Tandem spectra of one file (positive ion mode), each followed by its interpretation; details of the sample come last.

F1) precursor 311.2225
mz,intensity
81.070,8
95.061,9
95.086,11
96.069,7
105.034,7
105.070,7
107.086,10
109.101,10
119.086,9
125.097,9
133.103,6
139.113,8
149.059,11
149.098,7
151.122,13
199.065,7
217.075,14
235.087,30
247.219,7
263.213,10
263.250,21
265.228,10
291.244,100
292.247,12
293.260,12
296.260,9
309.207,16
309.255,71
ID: Best ion formula, uncertain: C18H31O4+. Some main peaks are unassigned, so the spectrum may be mixed. RT 4.9 min.

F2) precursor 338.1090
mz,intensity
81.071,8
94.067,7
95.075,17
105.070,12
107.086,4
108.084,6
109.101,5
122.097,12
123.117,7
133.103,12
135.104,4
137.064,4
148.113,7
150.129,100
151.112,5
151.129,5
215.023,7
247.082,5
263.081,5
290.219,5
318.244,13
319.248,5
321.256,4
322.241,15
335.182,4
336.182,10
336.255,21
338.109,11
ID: Fragments with one fitting formula: 150.129 C10H16N+, 122.097 C8H12N+, 94.067 C6H8N+, 81.071 C6H9+. RT 4.9 min.

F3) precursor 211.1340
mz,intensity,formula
77.039,7,C6H5+
81.070,10,C6H9+
84.960,7,
91.054,7,C7H7+
95.050,7,C6H7O+
95.086,4,C7H11+
105.034,100,C7H5O+
106.037,5,
119.086,7,C9H11+ (loss of C3H8O3)
149.061,45,C9H9O2+ (loss of C3H10O)
209.204,5,
ID: C12H19O3+; most likely C12H18O3 as [M+H]+. No structure assigned. RT 5.0 min.

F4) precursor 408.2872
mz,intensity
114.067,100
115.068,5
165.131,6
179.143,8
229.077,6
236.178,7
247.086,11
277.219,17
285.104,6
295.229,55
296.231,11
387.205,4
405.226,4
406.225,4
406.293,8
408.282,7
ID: Formula candidates: C22H38N3O4+ (score 0.14, explains 58%). RT 5.0 min.

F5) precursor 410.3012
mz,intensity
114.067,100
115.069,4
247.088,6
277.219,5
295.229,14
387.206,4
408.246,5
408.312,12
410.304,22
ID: Formula candidates: C22H40N3O4+ (score 0.11, explains 51%). RT 5.0 min.

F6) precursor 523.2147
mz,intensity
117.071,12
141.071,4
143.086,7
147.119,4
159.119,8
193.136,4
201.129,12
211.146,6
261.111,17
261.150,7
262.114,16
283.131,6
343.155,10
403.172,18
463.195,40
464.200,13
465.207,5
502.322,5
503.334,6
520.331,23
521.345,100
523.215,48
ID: C24H36NaO11+; most likely C24H36O11 as [M+Na]+. No structure assigned. RT 5.0 min.

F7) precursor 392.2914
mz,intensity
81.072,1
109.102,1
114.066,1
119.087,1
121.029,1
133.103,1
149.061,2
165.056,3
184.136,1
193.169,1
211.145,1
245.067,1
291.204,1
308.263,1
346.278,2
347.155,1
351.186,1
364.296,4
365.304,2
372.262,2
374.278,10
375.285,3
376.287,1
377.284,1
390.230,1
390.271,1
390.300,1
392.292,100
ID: Neutral losses: H2O to 374.278, CO to 364.296. Formula candidates: C22H38N3O3+ (score 0.90, explains 64%). The first would be C22H37N3O3 as [M+H]+. Assuming C22H38N3O3+: assigned ions: 374.278 C22H36N3O2+, 364.296 C21H38N3O2+, 291.204 C17H27N2O2+, 211.145 C11H19N2O2+, 193.169 C12H21N2+, 165.056 C9H9O3+, 149.061 C9H9O2+, 133.103 C10H13+, 121.029 C7H5O2+, 119.087 C9H11+, 114.066 C4H8N3O+, 109.102 C8H13+. RT 5.1 min.

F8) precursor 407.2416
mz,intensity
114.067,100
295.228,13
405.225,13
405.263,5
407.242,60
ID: Formula candidates: C23H35O6+ (score 0.31, explains 56%). RT 5.1 min.

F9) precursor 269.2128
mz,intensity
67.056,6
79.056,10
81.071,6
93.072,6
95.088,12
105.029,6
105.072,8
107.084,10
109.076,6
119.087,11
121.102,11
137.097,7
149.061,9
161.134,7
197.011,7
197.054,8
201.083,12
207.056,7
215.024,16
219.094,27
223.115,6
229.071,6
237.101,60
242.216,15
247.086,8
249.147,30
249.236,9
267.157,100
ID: Fragments with one fitting formula: 121.102 C9H13+, 81.071 C6H9+, 79.056 C6H7+. RT 5.1 min.

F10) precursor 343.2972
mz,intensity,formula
95.085,8,C7H11+
105.034,41,C7H5O+
107.086,12,C8H11+
132.084,10,
144.079,8,C10H10N+
145.102,12,C11H13+
149.056,11,
158.097,10,C11H12N+
159.107,7,
160.114,12,C11H14N+
163.076,38,C10H11O2+
179.006,8,
191.111,8,
197.018,9,
209.062,13,
214.162,9,
215.028,9,
229.075,8,
240.233,100,C15H30NO+
241.239,13,
245.070,7,
247.084,11,
249.204,8,
263.079,11,
295.210,17,
326.250,11,
328.261,9,
341.203,8,
ID: Best ion formula, uncertain: C19H39N2O3+. RT 5.2 min.

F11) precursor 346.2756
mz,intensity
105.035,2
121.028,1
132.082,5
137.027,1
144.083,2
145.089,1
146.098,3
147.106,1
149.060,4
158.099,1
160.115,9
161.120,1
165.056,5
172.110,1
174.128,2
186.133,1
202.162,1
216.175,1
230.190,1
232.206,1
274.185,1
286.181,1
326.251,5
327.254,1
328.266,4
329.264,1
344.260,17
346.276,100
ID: C22H36NO2+; most likely C22H35NO2 as [M+H]+. No structure assigned. RT 5.3 min.

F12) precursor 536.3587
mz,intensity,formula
144.066,11,C6H10NO3+
162.078,27,C6H12NO4+
261.112,4,C15H17O4+
357.282,6,C24H37O2+
374.307,85,C24H40NO2+
375.311,23,
376.313,4,
411.293,14,C27H39O3+
412.295,4,
419.241,5,C24H35O6+
428.315,4,C27H42NO3+
441.302,4,C28H41O4+ (loss of C2H9NO3)
446.329,4,C27H44NO4+ (loss of C3H6O3)
453.300,7,C29H41O4+ (loss of CH9NO3)
483.314,8,C30H43O5+ (loss of 2 H2O + NH3)
488.340,5,C29H46NO5+ (loss of CH4O2)
500.340,3,C30H46NO5+ (loss of 2 H2O)
501.322,5,C30H45O6+ (loss of H2O + NH3)
518.347,9,C30H48NO6+ (loss of H2O)
519.337,11,C30H47O7+ (loss of NH3)
520.337,4,
533.312,11,
533.366,8,
534.316,8,
534.370,8,
536.359,100,C30H50NO7+ (precursor)
ID: Best ion formula, uncertain: C30H50NO7+. RT 5.3 min.
Structure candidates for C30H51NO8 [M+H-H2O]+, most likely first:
CC(CCC(=O)O)C1CCC2C3C(O)CC4CC(NC(C=O)C(O)C(O)C(O)CO)CCC4(C)C3CCC12C: 0.20
other: 0.80

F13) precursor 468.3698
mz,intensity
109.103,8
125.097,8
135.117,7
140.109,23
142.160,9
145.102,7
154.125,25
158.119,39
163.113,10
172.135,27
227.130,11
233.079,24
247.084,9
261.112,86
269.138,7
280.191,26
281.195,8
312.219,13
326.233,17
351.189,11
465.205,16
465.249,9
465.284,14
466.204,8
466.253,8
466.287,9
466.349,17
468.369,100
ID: Fragments with one fitting formula: 154.125 C9H16NO+, 142.160 C9H20N+, 140.109 C8H14NO+, 109.103 C8H13+. RT 5.3 min.

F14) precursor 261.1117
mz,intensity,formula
79.056,5,C6H7+
89.023,6,C3H5O3+
93.071,5,C7H9+
95.050,6,C6H7O+
95.088,7,
105.034,8,C7H5O+
105.072,12,C8H9+
109.065,8,C7H9O+
117.072,7,C9H9+
137.061,10,C8H9O2+
155.075,6,
197.013,9,
215.025,6,
217.079,6,
261.113,100,C15H17O4+ (precursor)
ID: Best ion formula, uncertain: C15H17O4+. RT 5.4 min.
Structure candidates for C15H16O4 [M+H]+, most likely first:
CC(C)=C1C(=O)OC(=O)C1=CCc1cc(C)oc1C: 0.11
CC(C)=C1C(=O)OC(=O)C1=C(C)c1cc(C)oc1C: 0.09
CC(=Cc1cc(C)c(C=O)o1)CCC1=CCOC1=O: 0.08
other: 0.72

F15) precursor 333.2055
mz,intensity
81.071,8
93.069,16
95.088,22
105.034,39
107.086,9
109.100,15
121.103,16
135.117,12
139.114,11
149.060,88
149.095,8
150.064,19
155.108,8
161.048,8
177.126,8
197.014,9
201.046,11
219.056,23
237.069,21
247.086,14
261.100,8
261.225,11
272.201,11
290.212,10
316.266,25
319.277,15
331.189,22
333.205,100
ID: Best ion formula, uncertain: C20H29O4+. RT 5.4 min.

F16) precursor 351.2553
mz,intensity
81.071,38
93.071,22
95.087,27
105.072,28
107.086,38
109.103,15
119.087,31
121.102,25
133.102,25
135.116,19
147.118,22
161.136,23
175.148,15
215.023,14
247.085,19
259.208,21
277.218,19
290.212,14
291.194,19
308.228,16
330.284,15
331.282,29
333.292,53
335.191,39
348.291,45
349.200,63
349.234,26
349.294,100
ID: Fragments with one fitting formula: 121.102 C9H13+, 109.103 C8H13+, 95.087 C7H11+, 93.071 C7H9+, 81.071 C6H9+. RT 5.5 min.

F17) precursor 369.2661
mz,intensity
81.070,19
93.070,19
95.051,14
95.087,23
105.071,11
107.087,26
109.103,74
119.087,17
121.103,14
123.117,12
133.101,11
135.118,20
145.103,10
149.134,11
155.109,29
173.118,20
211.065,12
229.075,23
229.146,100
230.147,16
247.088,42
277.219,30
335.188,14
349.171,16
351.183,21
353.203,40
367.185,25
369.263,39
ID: Fragments with one fitting formula: 149.134 C11H17+, 135.118 C10H15+, 121.103 C9H13+, 109.103 C8H13+, 107.087 C8H11+, 95.087 C7H11+, 95.051 C6H7O+. RT 5.5 min.

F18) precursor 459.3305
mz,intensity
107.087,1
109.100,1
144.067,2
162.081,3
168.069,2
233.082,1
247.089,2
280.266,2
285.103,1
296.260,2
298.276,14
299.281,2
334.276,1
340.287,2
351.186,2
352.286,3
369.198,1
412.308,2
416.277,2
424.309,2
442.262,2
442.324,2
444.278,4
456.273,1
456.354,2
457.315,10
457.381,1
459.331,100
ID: Fragments with one fitting formula: 107.087 C8H11+. RT 5.6 min.

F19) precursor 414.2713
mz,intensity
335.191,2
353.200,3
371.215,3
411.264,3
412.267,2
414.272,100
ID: Best ion formula, uncertain: C24H38NaO4+. What was isolated is the M+1 isotope of that ion. RT 5.6 min.

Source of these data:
Source: Homo sapiens
Mass spectrometer: impact
Preparation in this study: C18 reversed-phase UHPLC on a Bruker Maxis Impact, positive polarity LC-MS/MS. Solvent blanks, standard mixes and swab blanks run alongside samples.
Sample metadata: material: Urine; method: C18 RP-UHPLC, positive mode, Bruker Maxis Impact
Study: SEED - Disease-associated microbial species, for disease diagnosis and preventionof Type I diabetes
